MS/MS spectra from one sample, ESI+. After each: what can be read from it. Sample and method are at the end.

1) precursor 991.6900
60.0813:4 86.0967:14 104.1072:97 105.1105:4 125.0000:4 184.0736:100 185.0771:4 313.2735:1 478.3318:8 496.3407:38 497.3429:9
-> Small ions: 104.1072 C5H14NO+, 86.0967 C5H12N+. No formula scored well. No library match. RT 245 s.

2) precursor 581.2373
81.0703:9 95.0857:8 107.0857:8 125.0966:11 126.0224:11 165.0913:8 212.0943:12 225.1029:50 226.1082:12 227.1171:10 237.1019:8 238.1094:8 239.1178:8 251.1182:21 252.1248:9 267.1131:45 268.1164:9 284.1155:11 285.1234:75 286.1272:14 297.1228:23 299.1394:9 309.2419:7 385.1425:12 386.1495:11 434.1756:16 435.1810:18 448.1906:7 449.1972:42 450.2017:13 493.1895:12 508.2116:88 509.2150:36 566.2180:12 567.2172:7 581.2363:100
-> Precursor loses C5H8O4 to 449.1972, C6H10O4 to 435.1810. Small ions: 125.0966 C8H13O+, 107.0857 C8H11+, 95.0857 C7H11+, 81.0703 C6H9+. No formula scored well. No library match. RT 219 s.

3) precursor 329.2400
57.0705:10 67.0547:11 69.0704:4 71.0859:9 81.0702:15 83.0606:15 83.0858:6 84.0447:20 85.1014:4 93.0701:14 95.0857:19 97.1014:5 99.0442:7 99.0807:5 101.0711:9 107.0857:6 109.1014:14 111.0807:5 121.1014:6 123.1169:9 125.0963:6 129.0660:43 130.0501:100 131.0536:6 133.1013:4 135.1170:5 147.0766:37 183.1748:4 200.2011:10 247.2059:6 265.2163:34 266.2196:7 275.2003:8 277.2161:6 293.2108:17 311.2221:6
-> Small ions: 129.0660 C5H9N2O2+, 125.0963 C8H13O+, 123.1169 C9H15+, 121.1014 C9H13+, 111.0807 C7H11O+, 109.1014 C8H13+, 107.0857 C8H11+, 101.0711 C4H9N2O+, 99.0807 C6H11O+, 99.0442 C5H7O2+, 95.0857 C7H11+, 93.0701 C7H9+, 84.0447 C4H6NO+, 83.0858 C6H11+, 83.0606 C4H7N2+, 81.0702 C6H9+, 71.0859 C5H11+, 67.0547 C5H7+, 57.0705 C4H9+. No formula scored well. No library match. RT 209 s.

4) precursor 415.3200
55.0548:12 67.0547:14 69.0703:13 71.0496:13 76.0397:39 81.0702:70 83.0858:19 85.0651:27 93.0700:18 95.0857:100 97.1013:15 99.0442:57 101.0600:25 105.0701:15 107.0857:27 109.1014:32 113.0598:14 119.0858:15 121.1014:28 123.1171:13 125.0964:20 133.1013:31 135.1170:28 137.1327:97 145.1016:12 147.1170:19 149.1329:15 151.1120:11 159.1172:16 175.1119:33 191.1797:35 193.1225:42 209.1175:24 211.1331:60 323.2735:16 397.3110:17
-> Best ion formula, uncertain: C27H43O3+. This scan alone may not settle the call. Estimated probability 0.71. RT 197 s.
Assigned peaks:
- 397.3110 C27H41O2+
- 323.2735 C24H35+
- 211.1331 C12H19O3+
- 209.1175 C12H17O3+
- 193.1225 C12H17O2+
- 191.1797 C14H23+
- 175.1119 C12H15O+
- 159.1172 C12H15+
- 151.1120 C10H15O+
- 149.1329 C11H17+
- 147.1170 C11H15+
- 145.1016 C11H13+
- 137.1327 C10H17+
- 135.1170 C10H15+
- 133.1013 C10H13+
- 125.0964 C8H13O+
- 123.1171 C9H15+
- 121.1014 C9H13+
- 119.0858 C9H11+
- 113.0598 C6H9O2+
- 109.1014 C8H13+
- 107.0857 C8H11+
- 105.0701 C8H9+
- 101.0600 C5H9O2+
- 99.0442 C5H7O2+
- 97.1013 C7H13+
- 95.0857 C7H11+
- 93.0700 C7H9+
- 85.0651 C5H9O+
- 83.0858 C6H11+
- 81.0702 C6H9+
- 71.0496 C4H7O+
- 69.0703 C5H9+
- 67.0547 C5H7+
- 55.0548 C4H7+

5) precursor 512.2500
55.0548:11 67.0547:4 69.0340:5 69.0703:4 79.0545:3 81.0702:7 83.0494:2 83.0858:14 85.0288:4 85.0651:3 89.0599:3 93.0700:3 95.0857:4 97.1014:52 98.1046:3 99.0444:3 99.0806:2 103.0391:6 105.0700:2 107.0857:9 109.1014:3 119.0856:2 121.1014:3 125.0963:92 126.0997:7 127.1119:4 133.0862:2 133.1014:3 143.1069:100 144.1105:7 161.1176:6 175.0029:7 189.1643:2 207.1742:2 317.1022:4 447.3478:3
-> Tentative formulas, best first: C25H38NO10+ 0.79. If right, neutral C25H34O10, [M+NH4]+. Under C25H38NO10+: peaks explained: 161.1176 C8H17O3+, 143.1069 C8H15O2+, 125.0963 C8H13O+, 107.0857 C8H11+, 103.0391 C4H7O3+, 97.1014 C7H13+, 95.0857 C7H11+, 83.0858 C6H11+, 81.0702 C6H9+, 69.0340 C4H5O+, 67.0547 C5H7+, 55.0548 C4H7+. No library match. RT 203 s.

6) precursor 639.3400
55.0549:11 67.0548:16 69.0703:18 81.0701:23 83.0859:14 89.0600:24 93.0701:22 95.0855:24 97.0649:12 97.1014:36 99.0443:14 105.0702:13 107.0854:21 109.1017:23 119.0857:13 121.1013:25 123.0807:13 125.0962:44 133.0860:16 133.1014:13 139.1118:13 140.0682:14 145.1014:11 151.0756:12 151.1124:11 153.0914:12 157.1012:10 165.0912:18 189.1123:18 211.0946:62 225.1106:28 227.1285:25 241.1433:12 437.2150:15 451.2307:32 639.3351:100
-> Small ions: 157.1012 C12H13+, 151.1124 C10H15O+, 145.1014 C11H13+, 133.1014 C10H13+, 123.0807 C8H11O+, 121.1013 C9H13+, 119.0857 C9H11+, 109.1017 C8H13+, 107.0854 C8H11+, 105.0702 C8H9+, 99.0443 C5H7O2+, 97.1014 C7H13+, 97.0649 C6H9O+, 95.0855 C7H11+, 93.0701 C7H9+, 89.0600 C4H9O2+, 83.0859 C6H11+, 81.0701 C6H9+, 69.0703 C5H9+, 67.0548 C5H7+, 55.0549 C4H7+. No formula scored well. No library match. RT 226 s.

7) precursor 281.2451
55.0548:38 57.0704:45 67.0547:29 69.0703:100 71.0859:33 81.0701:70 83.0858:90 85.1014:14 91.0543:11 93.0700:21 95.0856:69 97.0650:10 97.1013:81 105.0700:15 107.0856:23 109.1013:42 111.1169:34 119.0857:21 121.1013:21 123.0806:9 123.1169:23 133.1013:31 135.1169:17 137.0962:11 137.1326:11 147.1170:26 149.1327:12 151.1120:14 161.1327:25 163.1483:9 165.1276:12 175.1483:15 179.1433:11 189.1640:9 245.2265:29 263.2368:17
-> Small ions: 85.1014 C6H13+, 81.0701 C6H9+, 71.0859 C5H11+, 69.0703 C5H9+, 67.0547 C5H7+, 57.0704 C4H9+, 55.0548 C4H7+. No formula scored well. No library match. RT 230 s.

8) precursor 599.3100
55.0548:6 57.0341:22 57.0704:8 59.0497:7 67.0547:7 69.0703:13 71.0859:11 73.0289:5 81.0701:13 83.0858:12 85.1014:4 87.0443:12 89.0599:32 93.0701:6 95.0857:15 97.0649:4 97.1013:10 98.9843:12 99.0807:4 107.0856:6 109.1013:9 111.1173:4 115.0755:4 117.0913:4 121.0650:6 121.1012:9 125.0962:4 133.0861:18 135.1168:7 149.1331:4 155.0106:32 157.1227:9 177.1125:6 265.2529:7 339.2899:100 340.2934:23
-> Small ions: 157.1227 C9H17O2+, 135.1168 C10H15+, 133.0861 C6H13O3+, 121.1012 C9H13+, 121.0650 C8H9O+, 109.1013 C8H13+, 107.0856 C8H11+, 97.1013 C7H13+, 95.0857 C7H11+, 93.0701 C7H9+, 89.0599 C4H9O2+, 87.0443 C4H7O2+, 83.0858 C6H11+, 81.0701 C6H9+, 73.0289 C3H5O2+, 71.0859 C5H11+, 69.0703 C5H9+, 67.0547 C5H7+, 59.0497 C3H7O+, 57.0704 C4H9+, 57.0341 C3H5O+, 55.0548 C4H7+. No formula scored well. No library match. RT 250 s.

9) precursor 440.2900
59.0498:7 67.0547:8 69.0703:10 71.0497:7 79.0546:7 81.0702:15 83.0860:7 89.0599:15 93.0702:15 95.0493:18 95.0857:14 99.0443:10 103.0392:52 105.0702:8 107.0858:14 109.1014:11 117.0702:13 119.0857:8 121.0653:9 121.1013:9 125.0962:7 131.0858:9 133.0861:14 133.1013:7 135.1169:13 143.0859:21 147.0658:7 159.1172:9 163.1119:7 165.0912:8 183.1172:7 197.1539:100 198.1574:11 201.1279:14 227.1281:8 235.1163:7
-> Small ions: 159.1172 C12H15+, 143.0859 C11H11+, 135.1169 C10H15+, 133.1013 C10H13+, 133.0861 C6H13O3+, 131.0858 C10H11+, 121.1013 C9H13+, 121.0653 C8H9O+, 119.0857 C9H11+, 117.0702 C9H9+, 109.1014 C8H13+, 107.0858 C8H11+, 105.0702 C8H9+, 103.0392 C4H7O3+, 99.0443 C5H7O2+, 95.0857 C7H11+, 95.0493 C6H7O+, 93.0702 C7H9+, 89.0599 C4H9O2+, 83.0860 C6H11+, 81.0702 C6H9+, 79.0546 C6H7+, 71.0497 C4H7O+, 69.0703 C5H9+, 67.0547 C5H7+, 59.0498 C3H7O+. No formula scored well. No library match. RT 193 s.

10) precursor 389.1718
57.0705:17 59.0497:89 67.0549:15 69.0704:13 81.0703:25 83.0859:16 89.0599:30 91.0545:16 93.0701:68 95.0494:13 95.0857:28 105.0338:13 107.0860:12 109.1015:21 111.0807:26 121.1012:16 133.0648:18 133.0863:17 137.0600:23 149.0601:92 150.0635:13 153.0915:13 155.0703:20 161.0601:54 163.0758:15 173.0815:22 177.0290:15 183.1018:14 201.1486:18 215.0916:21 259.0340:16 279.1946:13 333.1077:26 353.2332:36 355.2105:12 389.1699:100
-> Likely formula C16H31O7P ([M+Na]+, ion C16H31NaO7P+). This scan alone may not settle the call. Estimated probability 0.72. RT 220 s.
Assigned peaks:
- 389.1699 C16H31NaO7P+ precursor
- 333.1077 C12H23NaO7P+
- 279.1946 C15H28NaO3+
- 259.0340 C8H13NaO6P+
- 201.1486 C11H21O3+
- 183.1018 C10H15O3+
- 177.0290 C4H11NaO4P+
- 173.0815 C8H13O4+
- 163.0758 C10H11O2+
- 161.0601 C10H9O2+
- 155.0703 C8H11O3+
- 153.0915 C9H13O2+
- 149.0601 C9H9O2+
- 137.0600 C8H9O2+
- 133.0863 C6H13O3+
- 133.0648 C9H9O+
- 121.1012 C9H13+
- 111.0807 C7H11O+
- 109.1015 C8H13+
- 107.0860 C8H11+
- 105.0338 C7H5O+
- 95.0857 C7H11+
- 95.0494 C6H7O+
- 93.0701 C7H9+
- 91.0545 C7H7+
- 89.0599 C4H9O2+
- 83.0859 C6H11+
- 81.0703 C6H9+
- 69.0704 C5H9+
- 67.0549 C5H7+
- 59.0497 C3H7O+
- 57.0705 C4H9+

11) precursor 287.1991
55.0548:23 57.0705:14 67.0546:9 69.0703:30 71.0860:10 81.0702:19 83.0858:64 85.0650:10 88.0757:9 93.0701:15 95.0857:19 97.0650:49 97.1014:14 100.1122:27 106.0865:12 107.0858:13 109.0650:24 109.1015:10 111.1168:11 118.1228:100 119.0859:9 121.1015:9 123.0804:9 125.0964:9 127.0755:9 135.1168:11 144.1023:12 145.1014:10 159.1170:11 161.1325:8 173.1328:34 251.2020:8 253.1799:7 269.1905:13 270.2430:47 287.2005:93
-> Best ion formula, uncertain: C19H27O2+. Estimated probability 0.72. RT 204 s.
Assigned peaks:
- 287.2005 C19H27O2+ precursor
- 269.1905 C19H25O+
- 173.1328 C13H17+
- 161.1325 C12H17+
- 159.1170 C12H15+
- 145.1014 C11H13+
- 135.1168 C10H15+
- 127.0755 C7H11O2+
- 125.0964 C8H13O+
- 123.0804 C8H11O+
- 121.1015 C9H13+
- 119.0859 C9H11+
- 111.1168 C8H15+
- 109.1015 C8H13+
- 109.0650 C7H9O+
- 107.0858 C8H11+
- 97.1014 C7H13+
- 97.0650 C6H9O+
- 95.0857 C7H11+
- 93.0701 C7H9+
- 85.0650 C5H9O+
- 83.0858 C6H11+
- 81.0702 C6H9+
- 71.0860 C5H11+
- 69.0703 C5H9+
- 67.0546 C5H7+
- 57.0705 C4H9+
- 55.0548 C4H7+

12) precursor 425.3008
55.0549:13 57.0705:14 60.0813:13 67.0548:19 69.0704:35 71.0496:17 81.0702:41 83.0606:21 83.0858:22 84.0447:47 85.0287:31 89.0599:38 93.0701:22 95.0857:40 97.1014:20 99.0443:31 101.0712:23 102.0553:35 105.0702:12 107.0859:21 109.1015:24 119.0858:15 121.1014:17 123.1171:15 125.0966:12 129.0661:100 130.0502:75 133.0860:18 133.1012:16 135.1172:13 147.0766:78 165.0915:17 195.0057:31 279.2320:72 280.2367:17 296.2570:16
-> Likely formula C23H40N2O5 ([M+H]+, ion C23H41N2O5+). Likely class: Carboxylic acids and derivatives. This scan alone may not settle the call. Estimated probability 0.81. RT 222 s.
Assigned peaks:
- 279.2320 C18H31O2+
- 165.0915 C10H13O2+
- 147.0766 C5H11N2O3+
- 135.1172 C10H15+
- 133.1012 C10H13+
- 130.0502 C5H8NO3+
- 129.0661 C5H9N2O2+
- 125.0966 C8H13O+
- 123.1171 C9H15+
- 121.1014 C9H13+
- 119.0858 C9H11+
- 109.1015 C8H13+
- 107.0859 C8H11+
- 105.0702 C8H9+
- 102.0553 C4H8NO2+
- 101.0712 C4H9N2O+
- 99.0443 C5H7O2+
- 97.1014 C7H13+
- 95.0857 C7H11+
- 93.0701 C7H9+
- 85.0287 C4H5O2+
- 84.0447 C4H6NO+
- 83.0858 C6H11+
- 83.0606 C4H7N2+
- 81.0702 C6H9+
- 71.0496 C4H7O+
- 69.0704 C5H9+
- 67.0548 C5H7+
- 60.0813 C3H10N+
- 57.0705 C4H9+
- 55.0549 C4H7+

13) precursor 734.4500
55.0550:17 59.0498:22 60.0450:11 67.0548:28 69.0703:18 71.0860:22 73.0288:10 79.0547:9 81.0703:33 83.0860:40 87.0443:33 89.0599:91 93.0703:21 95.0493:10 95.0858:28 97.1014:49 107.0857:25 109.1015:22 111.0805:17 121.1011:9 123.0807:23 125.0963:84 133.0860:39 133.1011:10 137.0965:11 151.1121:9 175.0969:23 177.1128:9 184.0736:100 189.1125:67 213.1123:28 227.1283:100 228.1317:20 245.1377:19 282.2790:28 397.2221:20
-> Small ions: 151.1121 C10H15O+, 137.0965 C9H13O+, 133.1011 C10H13+, 125.0963 C8H13O+, 123.0807 C8H11O+, 121.1011 C9H13+, 109.1015 C8H13+, 107.0857 C8H11+, 97.1014 C7H13+, 95.0858 C7H11+, 95.0493 C6H7O+, 93.0703 C7H9+, 89.0599 C4H9O2+, 87.0443 C4H7O2+, 83.0860 C6H11+, 81.0703 C6H9+, 79.0547 C6H7+, 73.0288 C3H5O2+, 71.0860 C5H11+, 69.0703 C5H9+, 67.0548 C5H7+, 60.0450 C2H6NO+, 59.0498 C3H7O+, 55.0550 C4H7+. Tentative formulas, best first: C40H64NO11+ 0.19. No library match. RT 249 s.

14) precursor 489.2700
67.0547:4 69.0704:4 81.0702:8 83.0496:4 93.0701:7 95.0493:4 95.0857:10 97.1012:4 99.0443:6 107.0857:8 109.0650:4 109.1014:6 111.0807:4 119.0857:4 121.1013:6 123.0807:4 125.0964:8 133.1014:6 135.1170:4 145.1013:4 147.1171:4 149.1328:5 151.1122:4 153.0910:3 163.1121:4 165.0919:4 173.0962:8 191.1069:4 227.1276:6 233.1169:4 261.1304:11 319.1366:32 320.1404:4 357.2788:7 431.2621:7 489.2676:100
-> Likely formula C22H42O10 ([M+Na]+, ion C22H42NaO10+). Estimated probability 0.79. RT 193 s.
Assigned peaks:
- 489.2676 C22H42NaO10+ precursor
- 431.2621 C20H40NaO8+
- 319.1366 C12H24NaO8+
- 261.1304 C10H22NaO6+
- 233.1169 C14H17O3+
- 227.1276 C12H19O4+
- 191.1069 C12H15O2+
- 173.0962 C12H13O+
- 165.0919 C10H13O2+
- 163.1121 C11H15O+
- 153.0910 C9H13O2+
- 151.1122 C10H15O+
- 149.1328 C11H17+
- 147.1171 C11H15+
- 145.1013 C11H13+
- 135.1170 C10H15+
- 133.1014 C10H13+
- 125.0964 C8H13O+
- 123.0807 C8H11O+
- 121.1013 C9H13+
- 119.0857 C9H11+
- 111.0807 C7H11O+
- 109.1014 C8H13+
- 109.0650 C7H9O+
- 107.0857 C8H11+
- 99.0443 C5H7O2+
- 97.1012 C7H13+
- 95.0857 C7H11+
- 95.0493 C6H7O+
- 93.0701 C7H9+
- 83.0496 C5H7O+
- 81.0702 C6H9+
- 69.0704 C5H9+
- 67.0547 C5H7+

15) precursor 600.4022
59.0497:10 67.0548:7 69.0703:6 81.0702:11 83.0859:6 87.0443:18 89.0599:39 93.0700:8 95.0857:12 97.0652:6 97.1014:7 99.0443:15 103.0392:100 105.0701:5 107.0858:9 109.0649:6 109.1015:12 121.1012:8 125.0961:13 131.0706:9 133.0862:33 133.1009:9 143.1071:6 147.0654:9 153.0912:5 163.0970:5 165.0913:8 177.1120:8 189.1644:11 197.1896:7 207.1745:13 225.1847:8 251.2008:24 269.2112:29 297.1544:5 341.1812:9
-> Tentative formulas, best first: C32H59NO7P+ 0.53. If right, neutral C32H58NO7P, [M+H]+. Under C32H59NO7P+: peaks explained: 269.2112 C16H29O3+, 251.2008 C16H27O2+, 225.1847 C14H25O2+, 207.1745 C14H23O+, 197.1896 C13H25O+, 189.1644 C14H21+, 165.0913 C10H13O2+, 163.0970 C7H15O4+, 153.0912 C9H13O2+, 147.0654 C6H11O4+, 143.1071 C8H15O2+, 133.1009 C10H13+, 131.0706 C6H11O3+, 125.0961 C8H13O+, 121.1012 C9H13+, 109.1015 C8H13+, 109.0649 C7H9O+, 107.0858 C8H11+, 105.0701 C8H9+, 103.0392 C4H7O3+, 99.0443 C5H7O2+, 97.1014 C7H13+, 97.0652 C6H9O+, 95.0857 C7H11+, 93.0700 C7H9+, 87.0443 C4H7O2+, 83.0859 C6H11+, 81.0702 C6H9+, 69.0703 C5H9+, 67.0548 C5H7+, 59.0497 C3H7O+. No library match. RT 205 s.

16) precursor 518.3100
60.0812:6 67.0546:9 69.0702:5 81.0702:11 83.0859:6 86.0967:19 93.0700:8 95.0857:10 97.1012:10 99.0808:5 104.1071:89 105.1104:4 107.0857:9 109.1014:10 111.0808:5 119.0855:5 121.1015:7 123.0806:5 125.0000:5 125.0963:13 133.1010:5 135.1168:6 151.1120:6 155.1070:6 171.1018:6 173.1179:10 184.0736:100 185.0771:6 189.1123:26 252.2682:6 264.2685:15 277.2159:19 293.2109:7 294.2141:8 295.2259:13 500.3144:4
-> Small ions: 173.1179 C9H17O3+, 155.1070 C9H15O2+, 151.1120 C10H15O+, 135.1168 C10H15+, 125.0963 C8H13O+, 121.1015 C9H13+, 109.1014 C8H13+, 107.0857 C8H11+, 104.1071 C5H14NO+, 97.1012 C7H13+, 95.0857 C7H11+, 93.0700 C7H9+, 86.0967 C5H12N+, 83.0859 C6H11+, 81.0702 C6H9+, 69.0702 C5H9+, 67.0546 C5H7+, 60.0812 C3H10N+. Tentative formulas, best first: C29H44NO7+ 0.34. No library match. RT 225 s.

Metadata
Species: Homo sapiens
Acquired on: Q Exactive
Extract: ethanol-water (9:1)
Material: feces
Time: day 7
Method: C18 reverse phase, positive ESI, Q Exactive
